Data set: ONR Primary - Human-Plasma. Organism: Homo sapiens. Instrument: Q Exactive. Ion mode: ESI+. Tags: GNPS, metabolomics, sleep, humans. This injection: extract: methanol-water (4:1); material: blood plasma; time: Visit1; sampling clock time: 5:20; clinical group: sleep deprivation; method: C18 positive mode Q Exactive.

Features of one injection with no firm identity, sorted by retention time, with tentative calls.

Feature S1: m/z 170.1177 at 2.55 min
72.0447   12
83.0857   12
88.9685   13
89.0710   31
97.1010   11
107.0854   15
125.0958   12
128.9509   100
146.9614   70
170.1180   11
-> Ion formula C9H16NO2+; adduct and structure open. Some main peaks are unassigned, so the spectrum may be mixed.

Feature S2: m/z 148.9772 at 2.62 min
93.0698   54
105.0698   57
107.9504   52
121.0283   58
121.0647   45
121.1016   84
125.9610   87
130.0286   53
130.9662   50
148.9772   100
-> Reads as iron adduct ion (FeC2H7NO3+). This scan alone may not settle the call.

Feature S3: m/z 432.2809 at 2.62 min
87.0442   5 (C4H7O2+)
89.0598   100 (C4H9O2+ from *CCOCCO)
133.0860   59 (C6H13O3+ from *CCOCCOCCO)
177.1122   15 (C8H17O4+ from *CCOCCOCCOCCO)
415.2536   9 (C18H39O10+ loss of NH3)
-> Likely Nonaethylene glycol, OCCOCCOCCOCCOCCOCCOCCOCCOCCO (C18H38O10, [M+NH4]+).
Possible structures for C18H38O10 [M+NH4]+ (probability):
Nonaethylene glycol, OCCOCCOCCOCCOCCOCCOCCOCCOCCO, p=0.88
something else, p=0.12

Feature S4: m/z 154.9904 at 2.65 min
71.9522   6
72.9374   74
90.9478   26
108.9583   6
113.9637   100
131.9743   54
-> Likely inorganic or metal-containing ion.

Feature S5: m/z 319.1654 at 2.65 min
60.0813   13 (C3H10N+)
85.0285   100 (C4H5O2+)
95.0856   10 (C7H11+)
130.0651   84 (C9H8N+ loss of C8H15NO4)
155.0528   19
176.0709   24 (C10H10NO2+ loss of C7H13NO2)
198.0946   25
216.1053   10
216.1237   13 (C10H18NO4+ loss of C7H5N)
319.1654   62 (precursor)
-> Tentatively C[N+](C)(C)CC(CC(=O)[O-])OC(=O)Cc1c[nH]c2ccccc12 (C17H22N2O4, [M+H]+).
Possible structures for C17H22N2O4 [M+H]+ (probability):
C[N+](C)(C)CC(CC(=O)[O-])OC(=O)Cc1c[nH]c2ccccc12, p=0.62
C[N+](C)(C)CC(CC(=O)[O-])OC(=O)Cn1ccc2ccccc21 (in silico), p=0.03
something else, p=0.35

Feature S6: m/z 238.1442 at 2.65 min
192.1386   18 (C12H18NO+ loss of CH2O2)
220.1124   4
220.1334   100 (C13H18NO2+ loss of H2O)
221.1368   13
238.1437   81 (precursor)
-> Ion C13H20NO3+, likely [M+H]+ of C13H19NO3; structure open.

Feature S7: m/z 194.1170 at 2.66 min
58.0656   19 (C3H8N+ loss of C8H8O2)
71.9522   8
107.0492   4 (C7H7O+ loss of C4H9NO)
130.9888   4
135.0441   59 (C8H7O2+ loss of C3H9N)
194.1175   100 (precursor)
-> Ion C11H16NO2+, likely [M]+ of C11H16NO2; structure open.
Possible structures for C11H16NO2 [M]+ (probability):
(4-carboxyphenyl)methyl-trimethylazanium, C[N+](C)(C)Cc1ccc(C(=O)O)cc1, p=0.48
(3-carboxyphenyl)methyl-trimethylazanium, C[N+](C)(C)Cc1cccc(C(=O)O)c1, p=0.03
something else, p=0.49

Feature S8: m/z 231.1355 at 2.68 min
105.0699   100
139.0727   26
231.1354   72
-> Tentatively 2-N-[(2-methylphenyl)methyl]-1,3,5-triazine-2,4,6-triamine, Cc1ccccc1CNc1nc(N)nc(N)n1 (C11H14N6, [M+H]+). Likely class: Benzene and substituted derivatives.
Possible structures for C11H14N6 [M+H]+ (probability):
2-N-[(2-methylphenyl)methyl]-1,3,5-triazine-2,4,6-triamine, Cc1ccccc1CNc1nc(N)nc(N)n1, p=0.51
2-N-[(4-methylphenyl)methyl]-1,3,5-triazine-2,4,6-triamine, Cc1ccc(CNc2nc(N)nc(N)n2)cc1, p=0.04
something else, p=0.45

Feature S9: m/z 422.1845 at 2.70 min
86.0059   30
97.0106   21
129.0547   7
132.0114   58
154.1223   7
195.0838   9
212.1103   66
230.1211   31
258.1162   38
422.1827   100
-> Formula candidates: C18H32NO8S+ 0.84. Under C18H32NO8S+: peaks explained: 258.1162 C12H20NO3S+, 230.1211 C11H20NO2S+, 212.1103 C11H18NOS+, 195.0838 C11H15OS+, 154.1223 C9H16NO+, 129.0547 C6H9O3+, 97.0106 C5H5S+.

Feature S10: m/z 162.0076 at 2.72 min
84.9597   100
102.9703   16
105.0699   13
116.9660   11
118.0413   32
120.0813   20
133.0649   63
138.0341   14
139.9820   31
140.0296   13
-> Likely inorganic or metal-containing ion. This scan alone may not settle the call.

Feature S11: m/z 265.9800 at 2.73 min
117.0571   36 (C8H7N+•)
143.0729   21 (C10H9N+•)
145.0521   5
223.9494   4
223.9706   100 (C9H7BrNO+ loss of C2H2O)
265.9818   25 (precursor)
-> Ion C11H9BrNO2+, likely [M+H]+ of C11H8BrNO2; structure open.

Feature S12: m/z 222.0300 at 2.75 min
152.0260   5 (C8H7ClN+ loss of C3H2O2)
180.0211   100 (C9H7ClNO+ loss of C2H2O)
204.1380   35
222.0318   9 (precursor)
-> Ion C11H9ClNO2+, likely [M+H]+ of C11H8ClNO2; structure open.

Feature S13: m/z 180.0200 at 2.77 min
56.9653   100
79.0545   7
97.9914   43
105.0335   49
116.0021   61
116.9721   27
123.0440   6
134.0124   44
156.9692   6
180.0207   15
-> Fragments with one fitting formula: 79.0545 C6H7+.

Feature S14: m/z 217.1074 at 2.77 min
83.0493   22 (C5H7O+ loss of C5H10O4)
101.0597   7 (C5H9O2+ loss of C5H8O3)
111.0442   28 (C6H7O2+ loss of C4H10O3)
127.0745   9 (C7H11O2+ loss of C3H6O3)
129.0544   12 (C6H9O3+ loss of C4H8O2)
155.0704   100 (C8H11O3+ loss of C2H6O2)
156.0736   6
157.0258   11
173.0805   28 (C8H13O4+ loss of C2H4O)
217.1074   49 (precursor)
-> Tentatively Lactone G (AA-DEG), O=C1CCCCC(=O)OCCOCCO1 (C10H16O5, [M+H]+).
Possible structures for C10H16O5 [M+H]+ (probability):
Lactone G (AA-DEG), O=C1CCCCC(=O)OCCOCCO1, p=0.61
something else, p=0.39

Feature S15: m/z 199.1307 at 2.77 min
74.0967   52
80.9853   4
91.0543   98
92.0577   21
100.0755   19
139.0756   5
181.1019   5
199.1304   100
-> Ion formula C14H16N+; adduct and structure open. What was isolated is the M+1 isotope of that ion.

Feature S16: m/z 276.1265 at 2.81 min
86.0060   18 (C3H4NS+ loss of C9H18O4)
93.0699   20 (C7H9+ loss of C5H13NO4S)
97.0107   30 (C5H5S+ loss of C7H17NO4)
109.1013   21 (C8H13+ loss of C4H9NO4S)
132.0114   34 (C4H6NO2S+ loss of C8H16O2)
154.1226   33 (C9H16NO+ loss of C3H6O3S)
212.1104   48 (C11H18NOS+ loss of CH2O2 + H2O)
230.1210   35 (C11H20NO2S+ loss of CH2O2)
258.1158   25 (C12H20NO3S+ loss of H2O)
276.1261   100 (precursor)
-> Tentatively 2-(7-carboxyheptyl)-1,3-thiazolidine-4-carboxylic acid, O=C(O)CCCCCCCC1NC(C(=O)O)CS1 (C12H21NO4S, [M+H]+). Likely class: Carboxylic acids and derivatives.
Possible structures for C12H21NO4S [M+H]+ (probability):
2-(7-carboxyheptyl)-1,3-thiazolidine-4-carboxylic acid, O=C(O)CCCCCCCC1NC(C(=O)O)CS1, p=0.68
something else, p=0.32

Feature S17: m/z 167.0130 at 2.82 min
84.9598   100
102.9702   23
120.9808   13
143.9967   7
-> Likely inorganic or metal-containing ion.

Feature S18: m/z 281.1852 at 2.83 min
69.0450   100 (C3H5N2+)
69.9171   4
82.9447   5
207.1877   7
234.1947   6
258.8755   4
281.1847   89 (precursor)
-> Ion C15H25N2O3+, likely [M+H]+ of C15H24N2O3; structure open. This scan alone may not settle the call.

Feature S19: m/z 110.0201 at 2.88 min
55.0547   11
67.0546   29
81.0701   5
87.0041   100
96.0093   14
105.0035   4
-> No confident match or formula.

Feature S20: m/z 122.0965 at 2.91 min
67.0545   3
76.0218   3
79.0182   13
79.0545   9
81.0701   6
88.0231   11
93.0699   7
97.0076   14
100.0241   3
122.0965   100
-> Ion formula C8H12N+; adduct and structure open.

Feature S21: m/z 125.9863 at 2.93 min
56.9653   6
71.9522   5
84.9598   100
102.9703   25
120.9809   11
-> Reads as calcium adduct ion (CaC3H4NO2+).

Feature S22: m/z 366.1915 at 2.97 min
69.0337   16 (C4H5O+)
72.9725   5
119.1482   6
166.1358   7
220.1340   57 (C13H18NO2+ loss of C6H10O4)
306.8183   7
324.3160   7
366.1915   100 (precursor)
-> Tentative composition C19H28NO6+. This scan alone may not settle the call.

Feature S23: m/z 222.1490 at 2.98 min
58.0658   4 (C3H8N+ loss of C10H12O2)
190.1227   88 (C12H16NO+ loss of CH4O)
191.1256   4
199.9971   5
222.1491   100 (precursor)
-> Tentative composition C13H20NO2+.

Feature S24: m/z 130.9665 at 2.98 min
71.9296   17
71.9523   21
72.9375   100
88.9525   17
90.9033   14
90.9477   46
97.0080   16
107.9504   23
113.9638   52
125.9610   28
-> Likely inorganic or metal-containing ion.

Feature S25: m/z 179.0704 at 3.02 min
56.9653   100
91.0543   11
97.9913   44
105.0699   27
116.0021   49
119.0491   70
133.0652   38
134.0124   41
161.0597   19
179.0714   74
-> Ion formula C10H11O3+; adduct and structure open. Possibly formed in the source.

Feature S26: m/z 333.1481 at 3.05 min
86.0059   27 (C3H4NS+)
137.0959   39 (C9H13O+ loss of C5H12N2O4S)
154.1227   22 (C9H16NO+ loss of C5H9NO4S)
169.0681   30 (C9H13OS+ loss of C5H12N2O4)
172.1333   19 (C9H18NO2+ loss of C5H7NO3S)
212.1105   82 (C11H18NOS+ loss of C3H7NO4)
230.1198   44
230.1400   40
298.1102   22 (C14H20NO4S+ loss of H2O + NH3)
333.1471   100 (precursor)
-> Ion C14H25N2O5S+, likely [M+H]+ of C14H24N2O5S; structure open.
Possible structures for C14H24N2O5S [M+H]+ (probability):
O=C(O)CCCCCCCC1NC(C(=O)NCC(=O)O)CS1 (in silico), p=0.17
something else, p=0.83

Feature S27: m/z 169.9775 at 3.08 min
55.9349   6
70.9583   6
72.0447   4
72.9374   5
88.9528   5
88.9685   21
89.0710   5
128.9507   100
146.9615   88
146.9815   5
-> Likely inorganic or metal-containing ion.

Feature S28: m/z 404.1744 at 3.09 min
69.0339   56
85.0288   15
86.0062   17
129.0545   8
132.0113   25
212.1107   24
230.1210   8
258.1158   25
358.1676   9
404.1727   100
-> Neutral losses: CH2O2 to 358.1676, C6H10O4 to 258.1158. Formula candidates: C18H30NO7S+ 0.67. Under C18H30NO7S+: main product ions: 358.1676 C17H28NO5S+, 258.1158 C12H20NO3S+, 230.1210 C11H20NO2S+, 212.1107 C11H18NOS+, 132.0113 C4H6NO2S+, 129.0545 C6H9O3+, 86.0062 C3H4NS+, 85.0288 C4H5O2+, 69.0339 C4H5O+.

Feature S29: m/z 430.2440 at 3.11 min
81.0701   10 (C6H9+)
84.0808   7 (C5H10N+ tetrahydropyridinium (piperidine type))
99.0440   5 (C5H7O2+)
102.0914   10 (C5H12NO+)
115.0390   14 (C5H7O3+ from *C(=O)CCC(=O)OC)
123.1167   24 (C9H15+)
159.0653   28 (C7H11O4+ from *CCOC(=O)CCC(=O)OC)
216.1232   100 (C10H18NO4+)
217.1268   5
430.2436   20 (precursor)
-> Likely COC(=O)CCC(=O)OCCN1C(C)(C)CC(OC(=O)CCC(=O)OC)CC1(C)C (C21H35NO8, [M+H]+). Likely class: Carboxylic acids and derivatives.
Possible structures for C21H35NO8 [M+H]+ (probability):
COC(=O)CCC(=O)OCCN1C(C)(C)CC(OC(=O)CCC(=O)OC)CC1(C)C, p=0.78
something else, p=0.22

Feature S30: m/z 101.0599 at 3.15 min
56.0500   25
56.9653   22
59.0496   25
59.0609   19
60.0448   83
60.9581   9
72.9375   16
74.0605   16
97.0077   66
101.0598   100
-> Tentative composition C5H9O2+. This spectrum alone may not be enough to confirm it. Some main peaks are unassigned, so the spectrum may be mixed.
